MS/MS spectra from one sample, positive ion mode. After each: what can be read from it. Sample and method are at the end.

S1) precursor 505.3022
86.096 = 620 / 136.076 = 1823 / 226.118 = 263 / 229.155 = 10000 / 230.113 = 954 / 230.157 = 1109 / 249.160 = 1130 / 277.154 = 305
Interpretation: Tentatively CCC(C)C(NC(=O)C1CCCN1C(=O)C(NC(=O)C(N)Cc1ccc(O)cc1)C(C)CC)C(=O)O or a related isomer (C26H40N4O6, [M+H]+). Class: Polypeptides. Elutes at 2.6 min.
Structure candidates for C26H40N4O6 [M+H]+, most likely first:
  CCC(C)C(NC(=O)C1CCCN1C(=O)C(NC(=O)C(N)Cc1ccc(O)cc1)C(C)CC)C(=O)O: 38%
  CCC(C)C(NC(=O)C1CCCN1C(=O)C(CC(C)C)NC(=O)C(N)Cc1ccc(O)cc1)C(=O)O (in silico): 3%
  CCC(C)C(NC(=O)C(N)Cc1ccc(O)cc1)C(=O)N1CCCC1C(=O)NC(CC(C)C)C(=O)O (in silico): 3%
  other: 56%
Annotated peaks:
  249.160 C14H21N2O2+
  230.113 C9H16N3O4+
  229.155 C11H21N2O3+
  136.076 C8H10NO+
  86.096 C5H12N+

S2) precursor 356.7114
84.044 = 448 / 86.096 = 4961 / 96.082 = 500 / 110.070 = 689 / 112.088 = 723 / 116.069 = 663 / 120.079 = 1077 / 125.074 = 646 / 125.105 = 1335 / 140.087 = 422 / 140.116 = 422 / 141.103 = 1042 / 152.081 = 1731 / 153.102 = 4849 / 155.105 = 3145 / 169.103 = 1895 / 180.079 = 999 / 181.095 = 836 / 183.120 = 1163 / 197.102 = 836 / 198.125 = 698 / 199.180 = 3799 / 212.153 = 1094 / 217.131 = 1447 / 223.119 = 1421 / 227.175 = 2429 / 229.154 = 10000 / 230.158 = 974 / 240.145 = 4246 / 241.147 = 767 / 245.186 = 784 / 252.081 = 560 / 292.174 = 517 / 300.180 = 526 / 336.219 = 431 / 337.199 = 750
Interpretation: Low-mass fragments fit 141.103 C7H13N2O+, 116.069 C5H10NO2+, 86.096 C5H12N+. Often a marker: 86.096 (leucine or isoleucine immonium); isomers are possible. Formula: undetermined. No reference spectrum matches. Elutes at 2.6 min.

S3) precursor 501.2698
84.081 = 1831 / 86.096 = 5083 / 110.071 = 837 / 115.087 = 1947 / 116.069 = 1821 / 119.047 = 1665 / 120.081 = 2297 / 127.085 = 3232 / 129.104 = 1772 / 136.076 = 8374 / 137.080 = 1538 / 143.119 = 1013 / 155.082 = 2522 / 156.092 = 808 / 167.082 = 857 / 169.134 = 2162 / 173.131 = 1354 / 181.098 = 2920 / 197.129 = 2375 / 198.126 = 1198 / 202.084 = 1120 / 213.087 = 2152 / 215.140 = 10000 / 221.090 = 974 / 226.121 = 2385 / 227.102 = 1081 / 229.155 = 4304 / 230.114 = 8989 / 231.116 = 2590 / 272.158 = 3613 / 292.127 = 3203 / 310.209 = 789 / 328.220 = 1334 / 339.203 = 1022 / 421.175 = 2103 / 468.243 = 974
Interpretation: Low-mass fragments fit 169.134 C9H17N2O+, 136.076 C8H10NO+, 120.081 C8H10N+, 116.069 C5H10NO2+, 115.087 C5H11N2O+, 86.096 C5H12N+, 84.081 C5H10N+. Often a marker: 136.076 (tyrosine immonium), 120.081 (phenylalanine immonium), 86.096 (leucine or isoleucine immonium); isomers are possible. Formula: undetermined. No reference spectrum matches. Elutes at 2.6 min.

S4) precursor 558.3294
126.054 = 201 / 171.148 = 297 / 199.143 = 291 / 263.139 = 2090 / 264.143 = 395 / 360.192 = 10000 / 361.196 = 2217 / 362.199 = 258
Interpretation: [M+H]+ of C29H43N5O6; probably CC(C)C(N)C(=O)NC(C(=O)N1CCCC1C(=O)N1CCCC1C(=O)NC(Cc1ccccc1)C(=O)O)C(C)C or a near isomer. Class: Polypeptides. Elutes at 2.6 min.
Structure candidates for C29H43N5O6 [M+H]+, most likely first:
  CC(C)C(N)C(=O)NC(C(=O)N1CCCC1C(=O)N1CCCC1C(=O)NC(Cc1ccccc1)C(=O)O)C(C)C: 78%
  other: 22%
Annotated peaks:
  360.192 C19H26N3O4+
  263.139 C14H19N2O3+

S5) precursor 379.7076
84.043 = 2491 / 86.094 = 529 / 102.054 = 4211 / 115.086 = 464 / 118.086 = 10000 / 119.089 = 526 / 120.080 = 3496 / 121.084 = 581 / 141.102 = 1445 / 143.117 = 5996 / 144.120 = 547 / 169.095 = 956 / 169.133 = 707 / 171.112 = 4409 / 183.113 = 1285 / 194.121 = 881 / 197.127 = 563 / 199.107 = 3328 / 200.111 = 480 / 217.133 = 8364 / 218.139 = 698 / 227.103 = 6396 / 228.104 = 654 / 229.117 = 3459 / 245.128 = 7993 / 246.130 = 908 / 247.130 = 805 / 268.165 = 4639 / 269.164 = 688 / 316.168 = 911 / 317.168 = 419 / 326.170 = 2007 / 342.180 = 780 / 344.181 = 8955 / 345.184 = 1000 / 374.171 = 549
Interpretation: Low-mass fragments fit 120.080 C8H10N+, 118.086 C5H12NO2+, 102.054 C4H8NO2+. Often a marker: 120.080 (phenylalanine immonium); isomers are possible. Formula: undetermined. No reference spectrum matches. Elutes at 2.7 min.

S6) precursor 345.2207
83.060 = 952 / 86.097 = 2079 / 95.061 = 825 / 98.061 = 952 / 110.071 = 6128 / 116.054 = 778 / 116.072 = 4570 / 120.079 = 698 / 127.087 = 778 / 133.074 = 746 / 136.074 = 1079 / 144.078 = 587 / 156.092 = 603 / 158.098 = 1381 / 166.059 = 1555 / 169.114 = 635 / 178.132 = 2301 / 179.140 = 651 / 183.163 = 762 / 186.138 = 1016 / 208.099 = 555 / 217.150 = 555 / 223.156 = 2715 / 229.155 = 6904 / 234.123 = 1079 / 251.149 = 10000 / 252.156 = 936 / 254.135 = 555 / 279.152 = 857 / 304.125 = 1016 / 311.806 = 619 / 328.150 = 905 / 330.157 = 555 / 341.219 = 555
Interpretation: Low-mass fragments fit 95.061 C5H7N2+, 86.097 C5H12N+, 83.060 C4H7N2+. Often a marker: 86.097 (leucine or isoleucine immonium); isomers are possible. Formula: undetermined. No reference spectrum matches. Elutes at 2.7 min.

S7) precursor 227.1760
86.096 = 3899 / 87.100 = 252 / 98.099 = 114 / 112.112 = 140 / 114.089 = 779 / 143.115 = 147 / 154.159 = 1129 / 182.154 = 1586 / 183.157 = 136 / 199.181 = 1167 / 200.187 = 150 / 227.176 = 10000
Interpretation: Tentatively Cyclo(L-leucyl-leucyl), CC(C)CC1NC(=O)C(CC(C)C)NC1=O or a related isomer (C12H22N2O2, [M+H]+). Class: Carboxylic acids and derivatives. Elutes at 2.8 min.
Structure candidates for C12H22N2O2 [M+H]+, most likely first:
  Cyclo(L-leucyl-leucyl), CC(C)CC1NC(=O)C(CC(C)C)NC1=O: 51%
  Cyclo-(Leu-Ile), CCC(C)C1N=C(O)C(CC(C)C)N=C1O: 4%
  other: 45%
Annotated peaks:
  227.176 precursor
  199.181 C11H23N2O+
  182.154 C11H20NO+
  154.159 C10H20N+
  86.096 C5H12N+

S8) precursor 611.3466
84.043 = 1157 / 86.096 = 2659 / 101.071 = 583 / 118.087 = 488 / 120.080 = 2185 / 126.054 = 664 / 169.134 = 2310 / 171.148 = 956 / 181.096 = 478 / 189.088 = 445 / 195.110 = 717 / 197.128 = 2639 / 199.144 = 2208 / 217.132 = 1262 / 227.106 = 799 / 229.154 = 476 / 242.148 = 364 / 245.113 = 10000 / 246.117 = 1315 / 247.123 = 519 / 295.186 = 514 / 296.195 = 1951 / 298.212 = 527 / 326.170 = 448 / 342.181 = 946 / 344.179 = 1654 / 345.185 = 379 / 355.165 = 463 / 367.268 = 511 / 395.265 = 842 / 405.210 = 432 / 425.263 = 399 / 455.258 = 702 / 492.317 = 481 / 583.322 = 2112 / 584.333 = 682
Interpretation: Low-mass fragments fit 169.134 C9H17N2O+, 120.080 C8H10N+, 101.071 C4H9N2O+, 86.096 C5H12N+. Often a marker: 120.080 (phenylalanine immonium), 86.096 (leucine or isoleucine immonium); isomers are possible. Formula: undetermined. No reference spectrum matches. Elutes at 2.8 min.

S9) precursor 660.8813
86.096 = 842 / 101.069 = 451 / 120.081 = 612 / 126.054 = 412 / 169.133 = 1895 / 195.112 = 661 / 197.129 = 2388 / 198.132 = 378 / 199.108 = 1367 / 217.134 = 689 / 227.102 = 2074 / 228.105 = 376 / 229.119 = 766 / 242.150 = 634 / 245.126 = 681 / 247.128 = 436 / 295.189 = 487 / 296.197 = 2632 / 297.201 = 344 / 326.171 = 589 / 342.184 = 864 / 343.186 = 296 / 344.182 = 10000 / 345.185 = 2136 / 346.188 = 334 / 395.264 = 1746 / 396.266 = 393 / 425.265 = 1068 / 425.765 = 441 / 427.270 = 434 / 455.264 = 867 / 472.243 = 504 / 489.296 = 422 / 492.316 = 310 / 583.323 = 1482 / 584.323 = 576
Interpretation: Low-mass fragments fit 120.081 C8H10N+, 86.096 C5H12N+. Formula: undetermined. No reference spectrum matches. Elutes at 2.9 min.

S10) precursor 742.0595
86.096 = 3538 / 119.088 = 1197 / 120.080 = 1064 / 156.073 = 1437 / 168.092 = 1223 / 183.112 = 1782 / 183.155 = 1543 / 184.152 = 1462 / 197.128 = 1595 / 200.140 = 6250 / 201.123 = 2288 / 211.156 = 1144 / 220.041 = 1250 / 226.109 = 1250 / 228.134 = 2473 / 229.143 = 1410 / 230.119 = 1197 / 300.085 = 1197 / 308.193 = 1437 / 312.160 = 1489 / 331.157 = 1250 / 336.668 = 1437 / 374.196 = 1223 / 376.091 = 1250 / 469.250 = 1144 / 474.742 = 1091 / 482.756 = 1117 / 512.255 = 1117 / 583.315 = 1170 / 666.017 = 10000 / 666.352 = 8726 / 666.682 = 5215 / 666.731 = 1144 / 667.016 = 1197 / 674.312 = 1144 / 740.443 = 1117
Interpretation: Low-mass fragments fit 120.080 C8H10N+, 86.096 C5H12N+. Often a marker: 86.096 (leucine or isoleucine immonium); isomers are possible. Formula: undetermined. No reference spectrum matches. Elutes at 3.0 min.

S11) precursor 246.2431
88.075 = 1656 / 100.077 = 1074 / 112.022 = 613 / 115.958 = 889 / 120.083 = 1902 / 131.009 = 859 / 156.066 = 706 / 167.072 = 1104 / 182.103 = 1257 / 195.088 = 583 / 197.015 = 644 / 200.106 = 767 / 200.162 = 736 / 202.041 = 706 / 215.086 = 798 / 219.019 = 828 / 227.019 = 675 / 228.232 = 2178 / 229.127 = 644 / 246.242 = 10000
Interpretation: Likely formula C14H31NO2 ([M+H]+, ion C14H32NO2+). Elutes at 3.0 min.

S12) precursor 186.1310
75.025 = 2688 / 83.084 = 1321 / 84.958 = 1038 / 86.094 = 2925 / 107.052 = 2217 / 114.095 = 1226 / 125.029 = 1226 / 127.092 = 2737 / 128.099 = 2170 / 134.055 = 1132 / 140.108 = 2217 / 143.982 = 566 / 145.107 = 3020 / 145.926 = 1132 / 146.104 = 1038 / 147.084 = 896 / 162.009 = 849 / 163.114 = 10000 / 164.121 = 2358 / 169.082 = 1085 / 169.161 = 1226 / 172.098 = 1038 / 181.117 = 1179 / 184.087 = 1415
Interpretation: Low-mass fragments fit 83.084 C6H11+. Formula: undetermined. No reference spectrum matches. Elutes at 3.1 min.

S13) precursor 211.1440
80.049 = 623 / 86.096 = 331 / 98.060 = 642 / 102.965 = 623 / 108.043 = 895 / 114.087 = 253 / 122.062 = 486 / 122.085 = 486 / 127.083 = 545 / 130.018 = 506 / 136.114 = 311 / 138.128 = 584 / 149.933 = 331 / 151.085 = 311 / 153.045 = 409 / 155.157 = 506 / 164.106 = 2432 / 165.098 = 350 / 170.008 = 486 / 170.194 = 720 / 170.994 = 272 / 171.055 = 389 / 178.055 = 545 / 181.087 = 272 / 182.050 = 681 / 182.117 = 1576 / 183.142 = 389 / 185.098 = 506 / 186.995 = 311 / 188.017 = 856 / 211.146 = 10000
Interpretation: Low-mass fragments fit 138.128 C9H16N+, 86.096 C5H12N+. Candidate ion formulas, none certain: C11H19N2O2+, score 0.20. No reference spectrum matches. Elutes at 3.1 min.

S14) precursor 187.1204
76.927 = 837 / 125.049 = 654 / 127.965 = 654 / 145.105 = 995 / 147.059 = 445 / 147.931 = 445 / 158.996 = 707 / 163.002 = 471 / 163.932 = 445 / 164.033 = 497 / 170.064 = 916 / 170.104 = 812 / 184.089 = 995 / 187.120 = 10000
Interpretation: Tentative composition C10H16N2Na+. This ion alone may not settle the call. Elutes at 3.3 min.

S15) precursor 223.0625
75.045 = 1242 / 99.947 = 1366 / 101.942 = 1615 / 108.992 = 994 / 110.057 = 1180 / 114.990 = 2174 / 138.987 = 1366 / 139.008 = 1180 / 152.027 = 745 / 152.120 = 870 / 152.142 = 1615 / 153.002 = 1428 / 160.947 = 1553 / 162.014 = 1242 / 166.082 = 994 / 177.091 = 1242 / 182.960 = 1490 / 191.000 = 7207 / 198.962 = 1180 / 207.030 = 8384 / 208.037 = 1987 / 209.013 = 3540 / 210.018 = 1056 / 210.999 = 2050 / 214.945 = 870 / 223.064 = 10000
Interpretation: Reads as siloxane background ion. A better scan would help confirm this. Elutes at 3.3 min.

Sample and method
Species named by the depositors: Homo sapiens
Acquired on: maXis
Preparation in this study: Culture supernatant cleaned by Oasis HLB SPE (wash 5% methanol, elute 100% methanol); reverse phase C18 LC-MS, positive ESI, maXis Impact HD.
Extract: SPE, 100% methanol elution
Method: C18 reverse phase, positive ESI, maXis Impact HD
Material: culture supernatant
Setting: anaerobic
Medium: reinforced clostridial medium
Strain: Lachnospiraceae sp. 2 1 58FAA
Project: HMP cultures full set
Tags: bacteria, cultures, gut
MassIVE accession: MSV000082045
